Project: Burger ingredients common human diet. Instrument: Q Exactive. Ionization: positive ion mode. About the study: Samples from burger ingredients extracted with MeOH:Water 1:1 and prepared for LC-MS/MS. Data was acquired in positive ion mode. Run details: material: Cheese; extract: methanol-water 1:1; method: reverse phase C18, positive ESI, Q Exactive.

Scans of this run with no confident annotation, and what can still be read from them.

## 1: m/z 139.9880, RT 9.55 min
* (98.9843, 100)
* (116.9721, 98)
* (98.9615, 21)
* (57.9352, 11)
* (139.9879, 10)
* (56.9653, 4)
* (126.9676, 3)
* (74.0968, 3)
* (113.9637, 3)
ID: Reads as inorganic or metal-containing ion. Confidence 0.80.

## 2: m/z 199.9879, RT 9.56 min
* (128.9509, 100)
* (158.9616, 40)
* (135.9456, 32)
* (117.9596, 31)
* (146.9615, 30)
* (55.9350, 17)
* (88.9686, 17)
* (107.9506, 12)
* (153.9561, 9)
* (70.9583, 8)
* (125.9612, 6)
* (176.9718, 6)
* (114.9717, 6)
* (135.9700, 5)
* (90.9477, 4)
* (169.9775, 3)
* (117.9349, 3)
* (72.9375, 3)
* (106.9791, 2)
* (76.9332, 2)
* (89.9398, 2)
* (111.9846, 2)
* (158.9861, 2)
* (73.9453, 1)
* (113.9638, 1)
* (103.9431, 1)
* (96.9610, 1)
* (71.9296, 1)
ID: Reads as inorganic or metal-containing ion. Confidence 0.80.

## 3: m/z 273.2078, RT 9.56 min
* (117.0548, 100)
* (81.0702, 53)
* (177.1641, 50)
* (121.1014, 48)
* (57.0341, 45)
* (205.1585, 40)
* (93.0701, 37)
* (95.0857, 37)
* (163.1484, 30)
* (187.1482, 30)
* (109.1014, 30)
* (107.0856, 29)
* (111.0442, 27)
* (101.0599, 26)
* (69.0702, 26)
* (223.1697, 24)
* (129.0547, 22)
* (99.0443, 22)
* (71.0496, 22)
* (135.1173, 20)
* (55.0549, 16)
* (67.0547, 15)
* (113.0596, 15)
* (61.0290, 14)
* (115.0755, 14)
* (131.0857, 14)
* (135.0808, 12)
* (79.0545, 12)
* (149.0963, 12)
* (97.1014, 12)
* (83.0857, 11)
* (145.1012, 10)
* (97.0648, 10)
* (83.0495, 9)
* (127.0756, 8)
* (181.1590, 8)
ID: Ion formula probably C15H29O4+. Confidence 0.71.
Peak formulas, by exact mass: 55.0549 C4H7+; 57.0341 C3H5O+; 61.0290 C2H5O2+; 67.0547 C5H7+; 69.0702 C5H9+; 71.0496 C4H7O+; 79.0545 C6H7+; 81.0702 C6H9+; 83.0495 C5H7O+; 83.0857 C6H11+; 93.0701 C7H9+; 95.0857 C7H11+; 97.0648 C6H9O+; 97.1014 C7H13+; 99.0443 C5H7O2+; 101.0599 C5H9O2+; 107.0856 C8H11+; 109.1014 C8H13+; 111.0442 C6H7O2+; 113.0596 C6H9O2+; 115.0755 C6H11O2+; 117.0548 C5H9O3+; 121.1014 C9H13+; 127.0756 C7H11O2+; 129.0547 C6H9O3+; 131.0857 C10H11+; 135.0808 C9H11O+; 135.1173 C10H15+; 145.1012 C11H13+; 149.0963 C10H13O+; 163.1484 C12H19+; 177.1641 C13H21+ (C2H8O4 lost); 181.1590 C12H21O+ (C3H8O3 lost); 187.1482 C14H19+ (CH10O4 lost); 205.1585 C14H21O+ (CH8O3 lost); 223.1697 C14H23O2+ (CH6O2 lost)

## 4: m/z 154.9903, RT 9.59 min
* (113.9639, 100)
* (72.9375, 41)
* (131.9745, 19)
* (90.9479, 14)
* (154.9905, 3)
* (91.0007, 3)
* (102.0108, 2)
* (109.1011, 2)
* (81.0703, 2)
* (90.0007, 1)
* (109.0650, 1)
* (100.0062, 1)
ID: Reads as inorganic or metal-containing ion. Confidence 0.80.

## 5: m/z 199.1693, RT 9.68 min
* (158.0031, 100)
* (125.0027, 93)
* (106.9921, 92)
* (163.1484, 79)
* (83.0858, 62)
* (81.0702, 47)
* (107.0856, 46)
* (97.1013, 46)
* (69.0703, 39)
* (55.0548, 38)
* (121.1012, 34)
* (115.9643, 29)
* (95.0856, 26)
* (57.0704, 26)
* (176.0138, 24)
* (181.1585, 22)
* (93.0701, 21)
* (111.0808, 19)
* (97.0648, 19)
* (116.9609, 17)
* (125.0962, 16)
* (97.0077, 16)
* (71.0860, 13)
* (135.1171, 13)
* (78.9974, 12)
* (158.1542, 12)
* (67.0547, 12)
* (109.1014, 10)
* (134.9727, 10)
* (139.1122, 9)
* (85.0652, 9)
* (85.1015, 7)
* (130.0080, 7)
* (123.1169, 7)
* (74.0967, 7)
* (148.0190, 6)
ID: The ion is C12H23O2+. Confidence 1.00.
Peak formulas, by exact mass: 55.0548 C4H7+; 57.0704 C4H9+; 67.0547 C5H7+; 69.0703 C5H9+; 71.0860 C5H11+; 81.0702 C6H9+; 83.0858 C6H11+; 85.0652 C5H9O+; 85.1015 C6H13+; 93.0701 C7H9+; 95.0856 C7H11+; 97.0648 C6H9O+; 97.1013 C7H13+; 107.0856 C8H11+ (C4H12O2 lost); 109.1014 C8H13+ (C4H10O2 lost); 111.0808 C7H11O+ (C5H12O lost); 121.1012 C9H13+ (C3H10O2 lost); 123.1169 C9H15+ (C3H8O2 lost); 125.0962 C8H13O+ (C4H10O lost); 135.1171 C10H15+ (C2H8O2 lost); 139.1122 C9H15O+ (C3H8O lost); 163.1484 C12H19+ (2 H2O lost); 181.1585 C12H21O+ (H2O lost)

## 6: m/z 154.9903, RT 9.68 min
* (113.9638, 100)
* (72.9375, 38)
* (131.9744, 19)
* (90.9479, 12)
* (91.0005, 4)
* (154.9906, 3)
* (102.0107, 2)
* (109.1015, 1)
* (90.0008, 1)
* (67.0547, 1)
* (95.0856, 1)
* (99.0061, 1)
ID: Reads as inorganic or metal-containing ion. Confidence 0.80.

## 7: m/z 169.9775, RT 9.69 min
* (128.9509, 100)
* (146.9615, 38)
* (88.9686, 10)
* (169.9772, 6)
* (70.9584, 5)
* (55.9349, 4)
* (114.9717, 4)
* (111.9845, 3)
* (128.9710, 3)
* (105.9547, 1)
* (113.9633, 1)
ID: Reads as inorganic or metal-containing ion. Confidence 0.80.

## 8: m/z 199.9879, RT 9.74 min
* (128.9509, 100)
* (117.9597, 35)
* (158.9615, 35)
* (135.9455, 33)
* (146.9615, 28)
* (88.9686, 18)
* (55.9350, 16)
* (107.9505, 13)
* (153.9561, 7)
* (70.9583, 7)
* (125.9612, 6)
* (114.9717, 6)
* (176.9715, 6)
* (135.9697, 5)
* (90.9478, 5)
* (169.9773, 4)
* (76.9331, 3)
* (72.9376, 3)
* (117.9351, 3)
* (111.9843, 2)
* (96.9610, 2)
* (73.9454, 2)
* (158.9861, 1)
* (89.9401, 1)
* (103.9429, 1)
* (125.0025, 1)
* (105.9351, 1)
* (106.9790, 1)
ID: Reads as inorganic or metal-containing ion. Confidence 0.80.
